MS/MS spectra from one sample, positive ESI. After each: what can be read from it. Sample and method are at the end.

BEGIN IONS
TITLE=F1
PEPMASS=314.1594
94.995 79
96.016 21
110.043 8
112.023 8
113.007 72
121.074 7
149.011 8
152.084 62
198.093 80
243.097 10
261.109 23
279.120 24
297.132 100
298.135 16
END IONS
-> Losses from the precursor: NH3 to 297.132, H2O + NH3 to 279.120. Formula: undetermined. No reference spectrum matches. RT 2.5 min.

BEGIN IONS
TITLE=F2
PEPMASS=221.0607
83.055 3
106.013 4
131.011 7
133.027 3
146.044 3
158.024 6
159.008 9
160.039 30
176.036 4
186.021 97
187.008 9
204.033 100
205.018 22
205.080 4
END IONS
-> Probably not a sample metabolite as such: calcium adduct ion, CaC6H16N3OCl+. (p = 0.66). RT 1.0 min.

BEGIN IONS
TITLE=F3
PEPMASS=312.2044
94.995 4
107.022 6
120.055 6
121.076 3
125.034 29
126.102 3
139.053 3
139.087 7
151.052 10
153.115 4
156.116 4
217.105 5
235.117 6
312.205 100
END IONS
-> Low-mass fragments fit 139.087 C7H11N2O+, 121.076 C7H9N2+, 120.055 C6H6N3+. Formula: undetermined. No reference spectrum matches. RT 2.9 min.

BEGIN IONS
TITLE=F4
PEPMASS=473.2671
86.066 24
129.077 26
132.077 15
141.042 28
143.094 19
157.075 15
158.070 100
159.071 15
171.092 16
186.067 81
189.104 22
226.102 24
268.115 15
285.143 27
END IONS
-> Low-mass fragments fit 171.092 C11H11N2+. Formula: undetermined. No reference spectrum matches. RT 2.6 min.

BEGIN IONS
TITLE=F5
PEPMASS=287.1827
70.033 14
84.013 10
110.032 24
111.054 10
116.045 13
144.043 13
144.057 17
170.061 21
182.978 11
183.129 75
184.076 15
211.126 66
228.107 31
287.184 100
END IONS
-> Formula: undetermined. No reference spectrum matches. RT 1.3 min.

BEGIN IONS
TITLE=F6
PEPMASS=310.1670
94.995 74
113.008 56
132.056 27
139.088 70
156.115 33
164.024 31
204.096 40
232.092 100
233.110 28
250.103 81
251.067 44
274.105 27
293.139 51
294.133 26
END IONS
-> Losses from the precursor: NH3 to 293.139. Formula: undetermined. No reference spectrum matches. RT 2.8 min.

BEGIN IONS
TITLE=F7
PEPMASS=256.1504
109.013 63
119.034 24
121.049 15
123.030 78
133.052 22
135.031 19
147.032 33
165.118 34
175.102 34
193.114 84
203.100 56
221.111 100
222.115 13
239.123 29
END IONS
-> Losses from the precursor: NH3 to 239.123. Formula: undetermined. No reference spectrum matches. RT 2.5 min.

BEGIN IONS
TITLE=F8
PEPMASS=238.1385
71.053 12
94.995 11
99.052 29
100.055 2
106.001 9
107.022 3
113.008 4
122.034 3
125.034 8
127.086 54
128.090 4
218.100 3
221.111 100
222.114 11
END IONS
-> Losses from the precursor: NH3 to 221.111. Formula: undetermined. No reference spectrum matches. RT 3.1 min.

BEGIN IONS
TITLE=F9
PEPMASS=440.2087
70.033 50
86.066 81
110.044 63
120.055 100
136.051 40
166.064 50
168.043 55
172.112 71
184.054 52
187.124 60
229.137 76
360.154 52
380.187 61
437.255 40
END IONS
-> Losses from the precursor: C2H4O2 to 380.187. Low-mass fragments fit 172.112 C12H14N+. Formula: undetermined. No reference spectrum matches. RT 2.9 min.

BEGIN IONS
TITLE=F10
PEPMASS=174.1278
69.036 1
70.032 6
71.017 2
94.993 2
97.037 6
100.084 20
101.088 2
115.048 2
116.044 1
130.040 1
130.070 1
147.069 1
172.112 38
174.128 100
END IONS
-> Ion formula C12H16N+; adduct and structure open. RT 0.6 min.

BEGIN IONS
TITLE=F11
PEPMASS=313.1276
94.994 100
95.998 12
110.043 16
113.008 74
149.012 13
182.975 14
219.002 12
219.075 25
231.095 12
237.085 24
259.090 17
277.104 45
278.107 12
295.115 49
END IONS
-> Best ion formula, uncertain: C15H21O7+. The call may need more than this one scan. Much of the strong signal is not assigned to this ion. RT 1.5 min.

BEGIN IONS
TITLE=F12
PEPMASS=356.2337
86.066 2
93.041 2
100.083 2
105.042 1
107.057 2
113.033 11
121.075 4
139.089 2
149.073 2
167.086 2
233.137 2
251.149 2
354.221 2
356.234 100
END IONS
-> Low-mass fragments fit 121.075 C7H9N2+. Formula: undetermined. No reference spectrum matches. RT 3.0 min.

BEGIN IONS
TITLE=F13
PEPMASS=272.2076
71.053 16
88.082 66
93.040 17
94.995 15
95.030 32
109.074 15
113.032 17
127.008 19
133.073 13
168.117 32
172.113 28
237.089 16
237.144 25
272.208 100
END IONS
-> Formula: undetermined. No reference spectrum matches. RT 3.2 min.

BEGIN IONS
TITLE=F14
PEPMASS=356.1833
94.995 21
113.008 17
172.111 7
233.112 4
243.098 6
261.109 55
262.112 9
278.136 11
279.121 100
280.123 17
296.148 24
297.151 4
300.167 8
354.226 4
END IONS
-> Losses from the precursor: C6H6 to 278.136. Low-mass fragments fit 172.111 C12H14N+. Formula: undetermined. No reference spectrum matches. RT 2.2 min.

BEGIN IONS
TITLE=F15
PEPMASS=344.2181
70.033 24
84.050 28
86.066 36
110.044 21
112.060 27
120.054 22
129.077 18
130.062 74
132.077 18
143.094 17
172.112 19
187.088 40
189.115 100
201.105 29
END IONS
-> Formula: undetermined. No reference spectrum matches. RT 2.4 min.

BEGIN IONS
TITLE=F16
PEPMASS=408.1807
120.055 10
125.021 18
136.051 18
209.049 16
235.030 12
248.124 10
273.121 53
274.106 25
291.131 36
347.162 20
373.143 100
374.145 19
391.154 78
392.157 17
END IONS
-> Best ion formula, uncertain: C16H30N3O7S+. (p = 0.56). RT 2.6 min.
Peak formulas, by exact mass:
391.154 C16H27N2O7S+ (loss of NH3)
373.143 C16H25N2O6S+ (loss of H2O + NH3)
347.162 C15H27N2O5S+ (loss of CH3NO2)
274.106 C7H20N3O6S+
273.121 C12H19NO6+•
248.124 C9H18N3O5+
120.055 C6H6N3+

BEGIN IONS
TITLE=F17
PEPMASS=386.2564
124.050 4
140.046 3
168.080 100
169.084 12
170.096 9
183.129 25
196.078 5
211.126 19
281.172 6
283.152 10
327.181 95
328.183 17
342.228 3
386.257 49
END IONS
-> Losses from the precursor: C3H9N to 327.181. Low-mass fragments fit 170.096 C12H12N+. Formula: undetermined. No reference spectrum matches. RT 2.9 min.

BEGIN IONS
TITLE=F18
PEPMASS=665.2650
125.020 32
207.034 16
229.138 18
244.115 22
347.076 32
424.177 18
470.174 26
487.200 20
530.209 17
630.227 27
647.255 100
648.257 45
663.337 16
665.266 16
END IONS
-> Losses from the precursor: H2O to 647.255, H2O + NH3 to 630.227. Formula: undetermined. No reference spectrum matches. RT 2.7 min.

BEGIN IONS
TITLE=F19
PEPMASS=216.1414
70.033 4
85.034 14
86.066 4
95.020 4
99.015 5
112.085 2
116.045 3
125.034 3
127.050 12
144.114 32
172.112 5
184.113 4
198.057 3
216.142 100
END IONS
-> Formula: undetermined. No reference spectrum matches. RT 0.4 min.

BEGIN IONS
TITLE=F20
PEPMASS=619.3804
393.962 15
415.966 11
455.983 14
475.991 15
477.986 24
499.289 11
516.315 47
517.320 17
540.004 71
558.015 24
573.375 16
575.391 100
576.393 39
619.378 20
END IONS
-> Losses from the precursor: CO2 to 575.391, CH2O2 to 573.375. Formula: undetermined. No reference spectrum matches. RT 3.1 min.

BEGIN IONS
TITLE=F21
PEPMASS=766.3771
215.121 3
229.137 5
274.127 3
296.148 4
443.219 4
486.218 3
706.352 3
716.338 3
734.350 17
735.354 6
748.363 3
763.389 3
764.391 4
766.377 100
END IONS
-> Losses from the precursor: H2O to 748.363, CH4O to 734.350, C2H4O2 to 706.352. Formula: undetermined. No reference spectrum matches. RT 2.9 min.

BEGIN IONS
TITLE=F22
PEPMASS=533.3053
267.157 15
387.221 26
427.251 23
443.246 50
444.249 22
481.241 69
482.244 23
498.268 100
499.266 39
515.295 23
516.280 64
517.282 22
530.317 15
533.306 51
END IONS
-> Losses from the precursor: H2O to 515.295, H2O + NH3 to 498.268. Formula: undetermined. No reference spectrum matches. RT 3.3 min.

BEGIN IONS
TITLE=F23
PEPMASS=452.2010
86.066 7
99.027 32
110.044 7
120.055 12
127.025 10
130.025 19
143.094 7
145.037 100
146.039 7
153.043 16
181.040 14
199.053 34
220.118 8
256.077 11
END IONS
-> Low-mass fragments fit 120.055 C6H6N3+. Formula: undetermined. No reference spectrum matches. RT 2.7 min.

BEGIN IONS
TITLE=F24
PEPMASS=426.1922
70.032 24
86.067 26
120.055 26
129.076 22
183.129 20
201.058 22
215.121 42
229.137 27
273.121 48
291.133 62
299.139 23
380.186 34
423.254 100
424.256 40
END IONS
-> Losses from the precursor: CH2O2 to 380.186. Low-mass fragments fit 120.055 C6H6N3+. Formula: undetermined. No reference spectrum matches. RT 2.7 min.

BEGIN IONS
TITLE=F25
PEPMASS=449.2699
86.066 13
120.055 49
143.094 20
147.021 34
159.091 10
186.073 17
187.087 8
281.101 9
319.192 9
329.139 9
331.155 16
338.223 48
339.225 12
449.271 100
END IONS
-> Low-mass fragments fit 159.091 C10H11N2+. Formula: undetermined. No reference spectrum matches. RT 2.9 min.

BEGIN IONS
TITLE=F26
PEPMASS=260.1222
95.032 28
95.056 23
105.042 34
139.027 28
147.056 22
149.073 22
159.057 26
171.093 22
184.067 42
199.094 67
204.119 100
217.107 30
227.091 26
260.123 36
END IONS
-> Formula: undetermined. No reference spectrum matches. RT 3.1 min.

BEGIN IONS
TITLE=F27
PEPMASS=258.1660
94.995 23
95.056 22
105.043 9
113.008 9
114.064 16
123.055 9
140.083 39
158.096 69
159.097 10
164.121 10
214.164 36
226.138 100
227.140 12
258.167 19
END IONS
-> Losses from the precursor: CH4O to 226.138. Formula: undetermined. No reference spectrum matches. RT 2.8 min.

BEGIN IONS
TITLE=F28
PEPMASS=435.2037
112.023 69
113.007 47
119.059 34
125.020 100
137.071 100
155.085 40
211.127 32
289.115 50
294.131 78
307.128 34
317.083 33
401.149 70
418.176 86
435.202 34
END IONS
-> Losses from the precursor: NH3 to 418.176. Low-mass fragments fit 155.085 C12H11+. Formula candidates: C19H32N4NaO4S+, score 0.09. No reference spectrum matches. RT 2.1 min.

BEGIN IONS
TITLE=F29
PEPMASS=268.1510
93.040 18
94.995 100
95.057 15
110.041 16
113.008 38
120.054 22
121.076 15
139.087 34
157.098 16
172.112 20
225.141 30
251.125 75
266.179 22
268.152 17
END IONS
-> Losses from the precursor: NH3 to 251.125. Formula: undetermined. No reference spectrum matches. RT 2.9 min.

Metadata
Source: Clitocybe fragrans
MS platform: impact HD
Material: mushroom fruiting body tissue
Setting: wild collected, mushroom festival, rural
Extract: methanol
Study: Mount Pisgah Mushrooms 2019 Samples
